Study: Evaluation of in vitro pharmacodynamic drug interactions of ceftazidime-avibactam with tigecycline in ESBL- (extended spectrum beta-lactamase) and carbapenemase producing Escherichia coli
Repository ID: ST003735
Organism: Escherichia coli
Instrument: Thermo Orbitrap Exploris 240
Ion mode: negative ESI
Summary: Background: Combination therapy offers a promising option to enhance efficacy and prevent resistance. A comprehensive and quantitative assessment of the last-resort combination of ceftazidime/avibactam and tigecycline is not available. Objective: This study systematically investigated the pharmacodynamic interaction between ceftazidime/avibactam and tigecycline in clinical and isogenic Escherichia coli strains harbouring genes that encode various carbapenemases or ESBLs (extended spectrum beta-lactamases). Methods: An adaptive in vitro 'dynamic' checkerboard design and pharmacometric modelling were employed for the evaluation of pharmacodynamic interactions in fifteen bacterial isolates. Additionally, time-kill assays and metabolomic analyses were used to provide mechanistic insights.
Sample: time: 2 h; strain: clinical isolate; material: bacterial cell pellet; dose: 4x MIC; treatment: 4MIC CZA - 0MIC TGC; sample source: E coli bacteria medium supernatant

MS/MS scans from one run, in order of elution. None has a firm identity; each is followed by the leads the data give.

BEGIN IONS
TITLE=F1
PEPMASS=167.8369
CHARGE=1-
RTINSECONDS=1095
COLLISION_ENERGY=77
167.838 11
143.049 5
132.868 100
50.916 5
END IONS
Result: Reads as inorganic or metal-containing ion. A better scan would help confirm this.

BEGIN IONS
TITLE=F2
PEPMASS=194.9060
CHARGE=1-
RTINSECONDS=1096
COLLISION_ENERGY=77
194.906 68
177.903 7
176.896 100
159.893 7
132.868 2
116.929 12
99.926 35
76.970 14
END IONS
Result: Reads as inorganic or metal-containing ion.

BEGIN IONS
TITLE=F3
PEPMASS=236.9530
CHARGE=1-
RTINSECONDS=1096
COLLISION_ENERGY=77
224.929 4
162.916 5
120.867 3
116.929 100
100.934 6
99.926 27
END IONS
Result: Reads as inorganic or metal-containing ion. A better scan would help confirm this.

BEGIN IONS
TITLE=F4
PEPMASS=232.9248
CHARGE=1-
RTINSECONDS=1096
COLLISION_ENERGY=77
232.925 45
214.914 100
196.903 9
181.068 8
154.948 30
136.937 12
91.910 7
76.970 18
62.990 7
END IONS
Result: Reads as inorganic or metal-containing ion.

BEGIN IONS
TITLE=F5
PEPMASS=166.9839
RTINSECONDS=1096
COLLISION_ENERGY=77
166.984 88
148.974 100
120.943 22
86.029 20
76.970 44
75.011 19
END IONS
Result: Ion formula probably C4H7O3S2-.
Peaks: 76.970 CHO2S- loss of C3H6OS; 120.943 C2HO2S2- loss of C2H6O; 148.974 C4H5O2S2- loss of H2O; 166.984 C4H7O3S2- (precursor)

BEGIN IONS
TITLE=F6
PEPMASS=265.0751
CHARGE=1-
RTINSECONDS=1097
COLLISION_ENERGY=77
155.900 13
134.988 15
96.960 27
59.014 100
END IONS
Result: Ion formula probably C10H17O6S-.
Peaks: 59.014 C2H3O2-; 96.960 HO4S- loss of C10H16O2

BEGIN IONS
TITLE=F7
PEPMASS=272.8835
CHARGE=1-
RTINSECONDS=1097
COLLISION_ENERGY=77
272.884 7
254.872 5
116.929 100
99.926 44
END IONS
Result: Reads as inorganic or metal-containing ion. A better scan would help confirm this.

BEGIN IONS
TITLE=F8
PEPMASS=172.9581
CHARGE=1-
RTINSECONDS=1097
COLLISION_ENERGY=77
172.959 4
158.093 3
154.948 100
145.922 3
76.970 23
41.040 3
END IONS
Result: Ion formula probably C2H5O5S2-.
Peaks: 76.970 CHO2S- loss of CH4O3S; 154.948 C2H3O4S2- loss of H2O; 172.959 C2H5O5S2- (precursor)

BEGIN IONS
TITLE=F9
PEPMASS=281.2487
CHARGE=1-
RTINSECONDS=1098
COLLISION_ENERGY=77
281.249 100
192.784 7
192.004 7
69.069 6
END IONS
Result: C18H33O2-; most likely C18H34O2 as [M-H]-. No structure assigned.

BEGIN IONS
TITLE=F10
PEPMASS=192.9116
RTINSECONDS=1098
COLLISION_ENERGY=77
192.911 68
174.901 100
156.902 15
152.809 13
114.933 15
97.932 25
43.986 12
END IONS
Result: Reads as inorganic or metal-containing ion. A better scan would help confirm this.

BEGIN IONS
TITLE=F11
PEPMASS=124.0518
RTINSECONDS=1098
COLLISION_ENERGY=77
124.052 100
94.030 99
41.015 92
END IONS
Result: C5H6N3O-; most likely C5H7N3O as [M-H]-. No structure assigned. The spectrum may be mixed.

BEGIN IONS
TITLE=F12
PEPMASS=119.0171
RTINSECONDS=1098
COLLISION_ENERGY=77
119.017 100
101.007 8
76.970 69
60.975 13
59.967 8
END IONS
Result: Ion formula probably C4H7O2S-.
Peaks: 60.975 CHOS- loss of C3H6O; 76.970 CHO2S- loss of C3H6; 101.007 C4H5OS- loss of H2O; 119.017 C4H7O2S- (precursor)

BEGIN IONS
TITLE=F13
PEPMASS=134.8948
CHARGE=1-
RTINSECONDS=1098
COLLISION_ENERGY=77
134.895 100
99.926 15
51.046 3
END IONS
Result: Reads as inorganic or metal-containing ion. A better scan would help confirm this.

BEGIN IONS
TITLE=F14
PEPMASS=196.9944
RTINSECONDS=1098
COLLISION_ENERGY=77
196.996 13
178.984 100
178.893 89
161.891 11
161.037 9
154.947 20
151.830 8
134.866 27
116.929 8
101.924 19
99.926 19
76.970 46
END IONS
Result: Reads as inorganic or metal-containing ion. The spectrum may be mixed.

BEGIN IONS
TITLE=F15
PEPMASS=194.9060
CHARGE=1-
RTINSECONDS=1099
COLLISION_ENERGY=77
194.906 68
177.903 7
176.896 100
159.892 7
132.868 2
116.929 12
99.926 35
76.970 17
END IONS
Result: Reads as inorganic or metal-containing ion.

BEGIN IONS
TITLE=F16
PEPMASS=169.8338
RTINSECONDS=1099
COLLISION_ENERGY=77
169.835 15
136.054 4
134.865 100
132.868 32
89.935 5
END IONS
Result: Reads as inorganic or metal-containing ion.

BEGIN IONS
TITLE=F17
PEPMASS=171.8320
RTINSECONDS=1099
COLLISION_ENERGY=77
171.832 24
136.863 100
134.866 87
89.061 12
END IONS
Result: Reads as inorganic or metal-containing ion. A better scan would help confirm this.

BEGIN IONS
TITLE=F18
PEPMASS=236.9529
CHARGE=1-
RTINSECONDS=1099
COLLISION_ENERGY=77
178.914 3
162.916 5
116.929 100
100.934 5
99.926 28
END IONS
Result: Reads as inorganic or metal-containing ion. A better scan would help confirm this.

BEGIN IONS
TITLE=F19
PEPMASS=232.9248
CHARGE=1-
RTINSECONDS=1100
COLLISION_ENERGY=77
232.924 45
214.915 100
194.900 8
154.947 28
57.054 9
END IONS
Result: Reads as inorganic or metal-containing ion. A better scan would help confirm this.

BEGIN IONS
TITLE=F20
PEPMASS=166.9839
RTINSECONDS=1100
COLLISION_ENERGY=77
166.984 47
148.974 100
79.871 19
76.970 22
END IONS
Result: Ion formula probably C4H7O3S2-.
Peaks: 76.970 CHO2S- loss of C3H6OS; 148.974 C4H5O2S2- loss of H2O; 166.984 C4H7O3S2- (precursor)

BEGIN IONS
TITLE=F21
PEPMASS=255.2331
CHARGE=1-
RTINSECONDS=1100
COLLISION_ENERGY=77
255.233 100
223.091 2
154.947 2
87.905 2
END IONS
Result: The ion is C16H31O2-.

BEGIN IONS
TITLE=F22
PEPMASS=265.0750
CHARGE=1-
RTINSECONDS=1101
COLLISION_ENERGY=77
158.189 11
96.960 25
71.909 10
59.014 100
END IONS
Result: C10H17O6S-; most likely C10H18O6S as [M-H]-. No structure assigned.
Peaks: 59.014 C2H3O2-; 96.960 HO4S- loss of C10H16O2

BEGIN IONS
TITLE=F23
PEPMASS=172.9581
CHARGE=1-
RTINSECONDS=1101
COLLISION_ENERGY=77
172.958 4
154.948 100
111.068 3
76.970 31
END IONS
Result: Ion formula probably C2H5O5S2-.
Peaks: 76.970 CHO2S- loss of CH4O3S; 154.948 C2H3O4S2- loss of H2O; 172.958 C2H5O5S2- (precursor)

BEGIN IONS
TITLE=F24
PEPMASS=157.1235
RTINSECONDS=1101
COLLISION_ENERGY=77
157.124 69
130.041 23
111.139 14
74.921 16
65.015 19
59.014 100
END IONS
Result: C9H17O2-; most likely C9H18O2 as [M-H]-. No structure assigned. The spectrum may be mixed.
Chance of each structure for C9H18O2 [M-H]-: Heptyl acetate, CCCCCCCOC(C)=O (0.32); other (0.68)
Peaks: 59.014 C2H3O2- loss of C7H14; 157.124 C9H17O2- (precursor)

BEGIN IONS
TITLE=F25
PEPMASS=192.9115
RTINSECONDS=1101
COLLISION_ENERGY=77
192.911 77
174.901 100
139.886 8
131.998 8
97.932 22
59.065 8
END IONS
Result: Reads as inorganic or metal-containing ion.

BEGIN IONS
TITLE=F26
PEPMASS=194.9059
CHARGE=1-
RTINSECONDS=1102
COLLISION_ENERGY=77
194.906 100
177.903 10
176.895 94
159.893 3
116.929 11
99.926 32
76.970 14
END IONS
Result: Reads as inorganic or metal-containing ion.

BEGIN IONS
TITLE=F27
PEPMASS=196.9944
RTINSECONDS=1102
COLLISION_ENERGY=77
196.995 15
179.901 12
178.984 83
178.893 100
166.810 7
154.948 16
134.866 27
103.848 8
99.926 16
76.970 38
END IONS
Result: Reads as inorganic or metal-containing ion. The spectrum may be mixed.

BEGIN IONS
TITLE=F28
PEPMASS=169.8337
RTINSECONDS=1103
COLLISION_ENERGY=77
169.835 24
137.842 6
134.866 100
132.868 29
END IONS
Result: Reads as inorganic or metal-containing ion. A better scan would help confirm this.

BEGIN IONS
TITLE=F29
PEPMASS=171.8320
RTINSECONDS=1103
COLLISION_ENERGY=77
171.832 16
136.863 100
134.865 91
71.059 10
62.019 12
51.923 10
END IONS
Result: Reads as inorganic or metal-containing ion.
